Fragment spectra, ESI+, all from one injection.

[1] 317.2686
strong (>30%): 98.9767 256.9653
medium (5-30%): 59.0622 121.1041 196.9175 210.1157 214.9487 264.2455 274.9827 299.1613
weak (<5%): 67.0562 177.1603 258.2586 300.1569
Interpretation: Ion formula probably C18H37O4+. A better scan would help confirm this. Much of the strong signal is not assigned to this ion. It comes off at 3.1 min.

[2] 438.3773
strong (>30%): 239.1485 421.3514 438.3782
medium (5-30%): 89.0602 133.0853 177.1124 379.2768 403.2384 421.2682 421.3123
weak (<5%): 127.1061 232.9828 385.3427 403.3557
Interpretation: Likely formula C23H48O6 ([M+NH4]+, ion C23H52NO6+). Likely class: Organooxygen compounds. A better scan would help confirm this. It comes off at 3.2 min.
Peaks:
- m/z 438.3782 C23H52NO6+ precursor
- m/z 421.3514 C23H49O6+
- m/z 239.1485 C10H23O6+
Possible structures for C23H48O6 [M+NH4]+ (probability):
- 2-[2-[2-[2-(2-tridecoxyethoxy)ethoxy]ethoxy]ethoxy]ethanol, CCCCCCCCCCCCCOCCOCCOCCOCCOCCO (0.34)
- something else (0.66)

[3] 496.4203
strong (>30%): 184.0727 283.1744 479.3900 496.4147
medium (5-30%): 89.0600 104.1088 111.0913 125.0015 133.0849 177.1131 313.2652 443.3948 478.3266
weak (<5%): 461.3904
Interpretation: Small ions: 89.0600 C4H9O2+. Possible markers: 89.0600 (polyethylene glycol unit). It comes off at 3.2 min.

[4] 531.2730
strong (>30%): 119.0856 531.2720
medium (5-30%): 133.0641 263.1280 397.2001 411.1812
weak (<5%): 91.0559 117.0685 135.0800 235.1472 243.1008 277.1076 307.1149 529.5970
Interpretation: Ranked ion formulas (unconfirmed): C25H43N2O8S+ 0.08. Small ions: 119.0856 C9H11+. It comes off at 3.2 min.

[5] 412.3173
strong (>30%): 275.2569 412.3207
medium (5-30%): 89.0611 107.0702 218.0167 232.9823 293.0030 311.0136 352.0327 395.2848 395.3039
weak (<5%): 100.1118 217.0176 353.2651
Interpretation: Small ions: 107.0702 C4H11O3+, 89.0611 C4H9O2+. It comes off at 3.2 min.

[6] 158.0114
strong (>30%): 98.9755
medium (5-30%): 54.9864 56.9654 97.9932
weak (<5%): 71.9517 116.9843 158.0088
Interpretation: Likely inorganic or metal-containing ion. It comes off at 3.2 min.

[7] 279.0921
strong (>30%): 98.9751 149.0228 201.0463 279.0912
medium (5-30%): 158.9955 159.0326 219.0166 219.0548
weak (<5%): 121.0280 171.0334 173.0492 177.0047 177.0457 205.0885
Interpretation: [M+H]+ of C18H15OP: Triphenylphosphine oxide, O=P(c1ccccc1)(c1ccccc1)c1ccccc1, or an isomer much like it. It comes off at 3.2 min.

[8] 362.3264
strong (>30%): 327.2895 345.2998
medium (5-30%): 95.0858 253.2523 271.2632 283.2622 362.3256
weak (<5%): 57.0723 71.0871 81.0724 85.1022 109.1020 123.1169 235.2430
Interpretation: Probably MG 17:0, C20H40O4, as [M+NH4]+. It comes off at 3.2 min.
Peaks:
- m/z 362.3256 C20H44NO4+ precursor
- m/z 345.2998 C20H41O4+
- m/z 327.2895 C20H39O3+
- m/z 283.2622 C18H35O2+
- m/z 271.2632 C17H35O2+
- m/z 253.2523 C17H33O+
- m/z 95.0858 C7H11+

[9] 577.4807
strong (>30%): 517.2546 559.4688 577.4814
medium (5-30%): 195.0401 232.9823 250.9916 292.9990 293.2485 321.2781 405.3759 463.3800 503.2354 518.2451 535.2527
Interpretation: Ion formula probably C36H65O5+. A better scan would help confirm this. It comes off at 3.2 min.

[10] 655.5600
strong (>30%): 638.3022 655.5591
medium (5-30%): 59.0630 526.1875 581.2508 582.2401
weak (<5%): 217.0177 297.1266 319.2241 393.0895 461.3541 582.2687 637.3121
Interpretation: Ion formula probably C38H75N2O6+. This ion alone may not settle the call. Much of the strong signal is not assigned to this ion. It comes off at 3.3 min.

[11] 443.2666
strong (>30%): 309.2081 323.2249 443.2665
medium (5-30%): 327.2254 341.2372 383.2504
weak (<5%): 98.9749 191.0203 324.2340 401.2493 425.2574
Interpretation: Ranked ion formulas (unconfirmed): C21H39N4O4S+ 0.13. It comes off at 3.3 min.

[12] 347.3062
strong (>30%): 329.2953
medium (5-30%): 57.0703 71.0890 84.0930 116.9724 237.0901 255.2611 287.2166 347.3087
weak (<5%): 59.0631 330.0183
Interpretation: Ranked ion formulas (unconfirmed): C22H39N2O+ 0.74. The first would be C22H38N2O as [M+H]+. Assuming C22H39N2O+: main product ions: 329.2953 C22H37N2+, 57.0703 C4H9+. Losses from the precursor: H2O to 329.2953. It comes off at 3.3 min.

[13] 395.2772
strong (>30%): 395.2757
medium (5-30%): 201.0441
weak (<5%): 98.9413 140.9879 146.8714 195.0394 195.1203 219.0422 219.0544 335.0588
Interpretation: The ion is C21H40NaO5+. This ion alone may not settle the call. It comes off at 3.3 min.

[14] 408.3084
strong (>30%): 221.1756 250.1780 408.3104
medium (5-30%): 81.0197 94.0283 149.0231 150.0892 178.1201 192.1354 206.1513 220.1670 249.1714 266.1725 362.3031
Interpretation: Ion formula probably C22H43NNaO4+. This ion alone may not settle the call. It comes off at 3.4 min.
Peaks:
- m/z 408.3104 C22H43NNaO4+ precursor
- m/z 362.3031 C21H41NNaO2+
- m/z 266.1725 C13H25NNaO3+
- m/z 250.1780 C13H25NNaO2+
- m/z 221.1756 C11H25O4+
- m/z 220.1670 C12H23NNaO+
- m/z 206.1513 C11H21NNaO+
- m/z 192.1354 C10H19NNaO+
- m/z 178.1201 C9H17NNaO+
- m/z 150.0892 C7H13NNaO+
- m/z 94.0283 C5H4NO+

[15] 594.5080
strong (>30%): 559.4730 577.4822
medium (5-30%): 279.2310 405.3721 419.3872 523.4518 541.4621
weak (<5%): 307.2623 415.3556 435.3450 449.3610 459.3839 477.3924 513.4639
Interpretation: Likely formula C36H64O5 ([M+NH4]+, ion C36H68NO5+). It comes off at 3.4 min.
Peaks:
- m/z 577.4822 C36H65O5+
- m/z 559.4730 C36H63O4+
- m/z 541.4621 C36H61O3+
- m/z 523.4518 C36H59O2+
- m/z 477.3924 C30H53O4+
- m/z 419.3872 C28H51O2+
- m/z 405.3721 C27H49O2+
- m/z 279.2310 C18H31O2+

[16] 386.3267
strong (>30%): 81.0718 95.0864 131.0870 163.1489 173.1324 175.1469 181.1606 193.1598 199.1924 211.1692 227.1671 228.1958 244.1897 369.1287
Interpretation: Ion formula probably C22H44NO4+. A better scan would help confirm this. It comes off at 3.4 min.
Peaks:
- m/z 244.1897 C13H26NO3+
- m/z 228.1958 C13H26NO2+
- m/z 211.1692 C13H23O2+
- m/z 193.1598 C13H21O+
- m/z 175.1469 C13H19+
- m/z 173.1324 C13H17+
- m/z 163.1489 C12H19+
- m/z 131.0870 C10H11+
- m/z 95.0864 C7H11+

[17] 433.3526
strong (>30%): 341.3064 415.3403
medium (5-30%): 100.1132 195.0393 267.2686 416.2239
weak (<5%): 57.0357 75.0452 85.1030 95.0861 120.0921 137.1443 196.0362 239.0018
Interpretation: [M+H]+ of C24H48O6; a weak lead is 3-(2,3-Dihydroxypropoxy)-2-hydroxypropyl stearate, CCCCCCCCCCCCCCCCCC(=O)OCC(O)COCC(O)CO or something close to it. Likely class: Glycerolipids. It comes off at 3.4 min.
Peaks:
- m/z 415.3403 C24H47O5+
- m/z 341.3064 C21H41O3+
- m/z 267.2686 C18H35O+
Possible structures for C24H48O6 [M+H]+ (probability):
- 3-(2,3-Dihydroxypropoxy)-2-hydroxypropyl stearate, CCCCCCCCCCCCCCCCCC(=O)OCC(O)COCC(O)CO (0.63)
- CCCCCCCCCCCCCCCCCC(=O)OC(CO)COCC(O)CO (0.09)
- [2-(2,3-dihydroxypropoxy)-3-hydroxypropyl] octadecanoate, CCCCCCCCCCCCCCCCCC(=O)OCC(CO)OCC(O)CO (0.04)
- CC(C)CCCCCCCCCCCCCCC(=O)OCC(O)COCC(O)CO (0.03)
- something else (0.21)

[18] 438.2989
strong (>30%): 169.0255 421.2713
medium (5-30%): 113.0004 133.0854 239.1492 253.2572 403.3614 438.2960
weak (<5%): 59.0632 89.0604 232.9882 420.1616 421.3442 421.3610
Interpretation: Ranked ion formulas (unconfirmed): C21H45NO6P+ 0.58. Assuming C21H45NO6P+: assigned ions: 421.2713 C21H42O6P+, 169.0255 C4H10O5P+, 113.0004 CH6O4P+. Losses from the precursor: NH3 to 421.2713. It comes off at 3.4 min.

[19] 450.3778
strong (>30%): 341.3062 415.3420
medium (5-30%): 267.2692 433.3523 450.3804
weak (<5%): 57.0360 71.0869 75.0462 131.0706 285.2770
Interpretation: [M+NH4]+ of C24H48O6; a weak lead is 3-(2,3-Dihydroxypropoxy)-2-hydroxypropyl stearate, CCCCCCCCCCCCCCCCCC(=O)OCC(O)COCC(O)CO or something close to it. Likely class: Glycerolipids. It comes off at 3.4 min.
Peaks:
- m/z 450.3804 C24H52NO6+ precursor
- m/z 433.3523 C24H49O6+
- m/z 415.3420 C24H47O5+
- m/z 341.3062 C21H41O3+
Possible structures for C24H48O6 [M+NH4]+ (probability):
- 3-(2,3-Dihydroxypropoxy)-2-hydroxypropyl stearate, CCCCCCCCCCCCCCCCCC(=O)OCC(O)COCC(O)CO (0.65)
- CC(C)CCCCCCCCCCCCCCC(=O)OCC(O)COCC(O)CO (0.09)
- CCCCCCCCCCCCCCCCCC(=O)OC(CO)COCC(O)CO (0.04)
- [2-(2,3-dihydroxypropoxy)-3-hydroxypropyl] octadecanoate, CCCCCCCCCCCCCCCCCC(=O)OCC(CO)OCC(O)CO (0.04)
- something else (0.18)

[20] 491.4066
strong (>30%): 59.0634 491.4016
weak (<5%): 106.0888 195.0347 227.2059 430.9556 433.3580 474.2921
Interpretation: Ion formula probably C26H55N2O6+. This ion alone may not settle the call. It comes off at 3.4 min.

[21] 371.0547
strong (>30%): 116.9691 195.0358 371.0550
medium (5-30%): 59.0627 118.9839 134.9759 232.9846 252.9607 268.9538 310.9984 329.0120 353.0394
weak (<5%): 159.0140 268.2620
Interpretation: Likely metal adduct ion. A better scan would help confirm this. It comes off at 3.4 min.

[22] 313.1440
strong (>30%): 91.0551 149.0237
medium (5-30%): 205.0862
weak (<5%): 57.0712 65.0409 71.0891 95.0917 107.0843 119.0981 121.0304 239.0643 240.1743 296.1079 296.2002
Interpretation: Likely Benzyl butyl phthalate, CCCCOC(=O)c1ccccc1C(=O)OCc1ccccc1 or a close isomer (C19H20O4, [M+H]+). Likely class: Benzene and substituted derivatives. It comes off at 3.5 min.
Peaks:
- m/z 205.0862 C12H13O3+
- m/z 149.0237 C8H5O3+
- m/z 91.0551 C7H7+
- m/z 57.0712 C4H9+
Possible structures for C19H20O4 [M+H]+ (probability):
- Benzyl butyl phthalate, CCCCOC(=O)c1ccccc1C(=O)OCc1ccccc1 (0.45)
- something else (0.55)

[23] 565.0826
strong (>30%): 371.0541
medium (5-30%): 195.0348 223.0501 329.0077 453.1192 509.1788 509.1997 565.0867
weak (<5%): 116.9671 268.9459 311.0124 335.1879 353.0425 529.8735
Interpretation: Ranked ion formulas (unconfirmed): C16H27N2O16P2+ 0.27. It comes off at 3.5 min.

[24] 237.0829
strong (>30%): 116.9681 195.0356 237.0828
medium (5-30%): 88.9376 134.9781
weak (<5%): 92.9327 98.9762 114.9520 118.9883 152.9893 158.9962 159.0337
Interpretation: Reads as calcium adduct ion (CaC8H21O3S+). It comes off at 3.5 min.

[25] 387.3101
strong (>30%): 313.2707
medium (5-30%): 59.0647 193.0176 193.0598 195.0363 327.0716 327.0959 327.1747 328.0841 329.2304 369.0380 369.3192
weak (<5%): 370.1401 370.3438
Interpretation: Ion formula probably C22H43O5+. It comes off at 3.5 min.

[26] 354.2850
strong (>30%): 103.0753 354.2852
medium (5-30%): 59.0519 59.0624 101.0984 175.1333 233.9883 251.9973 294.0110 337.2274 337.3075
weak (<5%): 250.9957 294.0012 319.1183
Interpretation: [M+NH4]+ of C17H36O6; best candidate, uncertain: CCCCOCCOCCOCOCCOCCOCCCC. A better scan would help confirm this. It comes off at 3.6 min.
Peaks:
- m/z 354.2852 C17H40NO6+ precursor
- m/z 175.1333 C9H19O3+
- m/z 103.0753 C5H11O2+
Possible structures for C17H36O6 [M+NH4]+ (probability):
- CCCCOCCOCCOCOCCOCCOCCCC (0.56)
- something else (0.44)

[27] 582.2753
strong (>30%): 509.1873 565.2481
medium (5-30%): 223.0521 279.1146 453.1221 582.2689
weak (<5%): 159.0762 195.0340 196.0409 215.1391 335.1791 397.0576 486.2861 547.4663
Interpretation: Ion formula probably C29H46NO7P2+. It comes off at 3.6 min.
Peaks:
- m/z 582.2689 C29H46NO7P2+ precursor
- m/z 565.2481 C29H43O7P2+
- m/z 509.1873 C25H35O7P2+
- m/z 453.1221 C21H27O7P2+
- m/z 223.0521 C11H12O3P+

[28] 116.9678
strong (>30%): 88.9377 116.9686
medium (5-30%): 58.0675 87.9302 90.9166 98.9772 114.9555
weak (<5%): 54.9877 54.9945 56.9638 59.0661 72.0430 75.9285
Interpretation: Likely inorganic or metal-containing ion. It comes off at 3.6 min.

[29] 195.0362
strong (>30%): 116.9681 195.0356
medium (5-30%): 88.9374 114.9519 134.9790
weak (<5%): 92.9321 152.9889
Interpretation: Likely inorganic or metal-containing ion. It comes off at 3.6 min.

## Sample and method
Organism: Homo sapiens
Sample metadata: method: positive mode QTOF; material: fasted plasma; clinical group: bipolar disorder (type I)
Title: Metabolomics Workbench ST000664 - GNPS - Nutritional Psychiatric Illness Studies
